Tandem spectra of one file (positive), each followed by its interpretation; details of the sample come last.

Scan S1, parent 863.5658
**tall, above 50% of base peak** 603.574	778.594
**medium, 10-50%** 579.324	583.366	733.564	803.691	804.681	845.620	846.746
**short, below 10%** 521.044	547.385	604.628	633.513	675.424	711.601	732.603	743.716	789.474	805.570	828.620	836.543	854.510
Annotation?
Tentative composition C45H84O13P+. This scan alone may not settle the call. Elutes at 1035 s.

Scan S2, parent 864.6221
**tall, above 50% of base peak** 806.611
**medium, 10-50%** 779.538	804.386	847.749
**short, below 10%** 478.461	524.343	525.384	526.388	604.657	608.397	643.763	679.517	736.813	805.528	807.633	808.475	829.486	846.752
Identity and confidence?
Tentative composition C46H90NO11S+. This scan alone may not settle the call. Elutes at 1043 s.

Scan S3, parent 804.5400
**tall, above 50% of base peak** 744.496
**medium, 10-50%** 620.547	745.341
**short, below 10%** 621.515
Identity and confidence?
Tentative composition C44H78NNaO8P+. The selected precursor is its M+2 isotope peak. Elutes at 1047 s.

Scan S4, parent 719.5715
**tall, above 50% of base peak** 184.075 [C12H10NO+]
**medium, 10-50%** 595.536	701.642
Annotation?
Likely the lipid SM 34:1;O3 (C39H79N2O7P, [M+H]+). This scan alone may not settle the call. Estimated probability 0.74. Elutes at 1052 s.

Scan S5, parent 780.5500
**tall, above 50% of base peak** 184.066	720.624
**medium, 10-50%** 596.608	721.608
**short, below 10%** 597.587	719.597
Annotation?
Tentative composition C44H79NO8P+. This scan alone may not settle the call. Much of the strong signal is not assigned to this ion. Elutes at 1062 s.

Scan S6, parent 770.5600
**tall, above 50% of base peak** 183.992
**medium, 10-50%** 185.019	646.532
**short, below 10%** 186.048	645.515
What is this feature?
Tentative composition C43H79NO8P+. Elutes at 1064 s.

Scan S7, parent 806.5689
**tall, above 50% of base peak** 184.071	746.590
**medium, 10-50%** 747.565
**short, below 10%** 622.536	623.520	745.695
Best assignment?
Tentative composition C46H81NO8P+. Elutes at 1069 s.

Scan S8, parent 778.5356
**tall, above 50% of base peak** 146.982 [C2H5NaO4P+]	595.472
**medium, 10-50%** 184.074	573.489 [C37H65O4+]	596.475	719.464 [C39H69NaO8P+ loss of C3H9N]
**short, below 10%** 313.275 [C19H37O3+]	463.223 [C23H37NaO6P+]	574.493	720.469	778.538 [C42H78NNaO8P+ precursor]
Which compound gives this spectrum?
Tentative composition C42H78NNaO8P+. Likely class: Glycerophospholipids. Estimated probability 0.51. Elutes at 1076 s.

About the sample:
Mass spectrometer: LTQ Velos ETD
Run type: pooled QC
Method: LC-MS/MS lipidomics, positive mode
Data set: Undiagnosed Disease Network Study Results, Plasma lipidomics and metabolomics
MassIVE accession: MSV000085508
